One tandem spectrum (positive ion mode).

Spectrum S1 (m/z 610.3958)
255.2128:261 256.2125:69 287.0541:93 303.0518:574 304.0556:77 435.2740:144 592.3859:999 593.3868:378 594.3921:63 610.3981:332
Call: Ion C33H56NO9+, likely [M+H]+ of C33H55NO9; structure open. Class: Steroids and steroid derivatives. A better scan would help confirm this. RT 3.9 min.
Candidates for C33H55NO9 [M+H]+, with the chance of each: CC1C2C(CC3C4CCC5CC(OC6OC(CO)C(O)C(O)C6O)CCC5(C)C4CCC32C)OC12NCC(CO)CC2O (in silico): 15%; other: 85%

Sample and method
Source given for the study: food metagenome
Mass spectrometer: maXis
This injection: method: C18 reversed-phase UHPLC, maXis Impact, positive mode; extract: ethanol; material: tomato
Dataset: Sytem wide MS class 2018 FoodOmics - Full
